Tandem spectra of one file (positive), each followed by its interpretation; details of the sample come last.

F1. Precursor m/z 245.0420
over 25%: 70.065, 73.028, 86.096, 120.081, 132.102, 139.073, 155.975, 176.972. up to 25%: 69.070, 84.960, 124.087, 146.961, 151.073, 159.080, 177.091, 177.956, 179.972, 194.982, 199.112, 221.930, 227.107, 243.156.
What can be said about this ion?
Low-mass fragments fit 124.087 C6H10N3+, 73.028 C3H5O2+, 70.065 C4H8N+. Commonly read as 70.065 (proline immonium), though other structures fit. RT = 98 s

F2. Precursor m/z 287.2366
over 25%: 121.101 [C9H13+], 177.164 [C13H21+], 213.164 [C16H21+ (C4H10O lost)], 237.908, 255.918, 269.226 [C20H29+ (H2O lost)], 287.236 [C20H31O+ (precursor)]. up to 25%: 84.960, 95.086 [C7H11+], 107.085 [C8H11+], 109.101 [C8H13+], 111.080 [C7H11O+], 123.081 [C8H11O+], 159.117 [C12H15+], 175.148 [C13H19+], 219.898, 226.894, 229.195 [C17H25+ (C3H6O lost)], 238.916, 254.888, 265.903, 270.231.
Which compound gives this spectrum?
The ion is C20H31O+. RT = 95 s

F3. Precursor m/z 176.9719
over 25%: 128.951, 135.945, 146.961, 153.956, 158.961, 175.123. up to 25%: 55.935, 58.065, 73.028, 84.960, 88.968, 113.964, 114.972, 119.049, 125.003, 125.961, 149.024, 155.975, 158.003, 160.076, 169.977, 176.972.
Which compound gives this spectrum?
Reads as inorganic or metal-containing ion. RT = 90 s

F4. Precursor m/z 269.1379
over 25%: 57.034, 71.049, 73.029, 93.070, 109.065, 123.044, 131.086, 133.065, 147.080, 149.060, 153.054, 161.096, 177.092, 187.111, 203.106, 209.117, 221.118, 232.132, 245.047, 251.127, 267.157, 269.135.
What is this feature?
Losses from the precursor: H2O to 251.127, C2H4O2 to 209.117. Low-mass fragments fit 153.054 C8H9O3+, 131.086 C10H11+, 123.044 C7H7O2+, 109.065 C7H9O+, 93.070 C7H9+, 73.029 C3H5O2+, 71.049 C4H7O+, 57.034 C3H5O+. RT = 87 s

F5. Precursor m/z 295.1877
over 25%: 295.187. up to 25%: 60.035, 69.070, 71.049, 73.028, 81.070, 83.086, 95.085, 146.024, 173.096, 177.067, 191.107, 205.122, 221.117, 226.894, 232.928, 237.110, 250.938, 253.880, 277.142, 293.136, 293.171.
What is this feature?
Low-mass fragments fit 95.085 C7H11+, 83.086 C6H11+, 81.070 C6H9+, 73.028 C3H5O2+, 71.049 C4H7O+, 69.070 C5H9+. RT = 98 s

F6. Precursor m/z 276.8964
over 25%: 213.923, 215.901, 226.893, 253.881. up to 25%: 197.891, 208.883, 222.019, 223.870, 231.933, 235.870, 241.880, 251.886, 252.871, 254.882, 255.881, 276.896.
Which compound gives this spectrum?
Reads as inorganic or metal-containing ion. RT = 95 s

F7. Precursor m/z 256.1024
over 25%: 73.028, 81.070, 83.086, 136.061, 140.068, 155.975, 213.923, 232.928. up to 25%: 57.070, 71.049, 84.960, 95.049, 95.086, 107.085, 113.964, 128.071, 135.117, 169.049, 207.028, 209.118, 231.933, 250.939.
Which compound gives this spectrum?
Tentative composition C8H18NO8+. RT = 93 s

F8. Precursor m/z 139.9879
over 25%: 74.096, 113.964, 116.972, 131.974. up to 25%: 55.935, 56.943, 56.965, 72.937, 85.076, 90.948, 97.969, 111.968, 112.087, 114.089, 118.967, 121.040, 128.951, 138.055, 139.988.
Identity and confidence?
Reads as inorganic or metal-containing ion. RT = 110 s

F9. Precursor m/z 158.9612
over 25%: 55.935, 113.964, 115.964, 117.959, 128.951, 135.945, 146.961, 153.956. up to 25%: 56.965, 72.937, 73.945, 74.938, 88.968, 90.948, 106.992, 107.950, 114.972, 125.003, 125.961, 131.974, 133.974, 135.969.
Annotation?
Reads as inorganic or metal-containing ion. RT = 85 s

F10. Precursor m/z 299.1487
over 25%: 208.109 [C12H16O3+•], 253.880. up to 25%: 71.049 [C4H7O+], 110.036, 163.076 [C10H11O2+], 189.091 [C12H13O2+], 197.891, 207.102 [C12H15O3+ (C3H8O3 lost)], 208.145, 209.113, 215.901, 235.133 [C14H19O3+ (CH2O2 + H2O lost)], 236.140 [C14H20O3+•], 251.884, 254.887.
Best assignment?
Tentative composition C15H23O6+. RT = 108 s

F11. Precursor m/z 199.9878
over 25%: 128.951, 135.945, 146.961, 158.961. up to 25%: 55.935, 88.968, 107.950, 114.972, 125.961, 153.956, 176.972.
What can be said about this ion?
Reads as inorganic or metal-containing ion. RT = 92 s

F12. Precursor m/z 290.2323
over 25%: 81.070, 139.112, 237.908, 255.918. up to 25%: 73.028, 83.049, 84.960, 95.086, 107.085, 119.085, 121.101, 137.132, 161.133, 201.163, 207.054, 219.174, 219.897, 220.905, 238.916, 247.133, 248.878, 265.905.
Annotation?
Low-mass fragments fit 83.049 C5H7O+, 81.070 C6H9+, 73.028 C3H5O2+. RT = 100 s

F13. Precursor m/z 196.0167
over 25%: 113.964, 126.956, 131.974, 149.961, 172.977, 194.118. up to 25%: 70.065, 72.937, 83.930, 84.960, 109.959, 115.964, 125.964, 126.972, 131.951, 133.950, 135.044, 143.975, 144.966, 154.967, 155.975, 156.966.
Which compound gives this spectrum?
Reads as inorganic or metal-containing ion. RT = 87 s

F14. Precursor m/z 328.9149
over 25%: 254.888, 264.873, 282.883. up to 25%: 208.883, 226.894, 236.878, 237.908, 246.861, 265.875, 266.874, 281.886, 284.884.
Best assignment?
Reads as inorganic or metal-containing ion. RT = 95 s

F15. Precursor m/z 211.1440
over 25%: 70.065 [C4H8N+], 211.144 [C11H19N2O2+ (precursor)]. up to 25%: 56.965, 84.960, 86.096 [C5H12N+], 113.964, 114.091 [C6H12NO+ (C5H7NO lost)], 131.974, 145.046, 147.969, 154.052, 159.044, 166.123 [C10H16NO+ (CH3NO lost)], 168.049, 170.985, 177.054, 183.149 [C10H19N2O+ (CO lost)], 194.117 [C11H16NO2+ (NH3 lost)].
What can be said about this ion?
[M+H]+ of C11H18N2O2; a weak lead is Cyclo(proline-leucine), CC(C)CC1NC(=O)C2CCCN2C1=O or something close to it. Class: Carboxylic acids and derivatives. RT = 103 s.
Candidates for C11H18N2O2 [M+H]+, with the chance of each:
56% Cyclo(proline-leucine), CC(C)CC1NC(=O)C2CCCN2C1=O
44% not listed

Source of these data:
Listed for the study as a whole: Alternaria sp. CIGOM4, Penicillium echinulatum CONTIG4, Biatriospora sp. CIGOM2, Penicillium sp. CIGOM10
Instrument: Q Exactive Plus
Sample: material: rice culture organic extract
Dataset: CIGOM SELECTED 15 g 20210726 MASSIVE
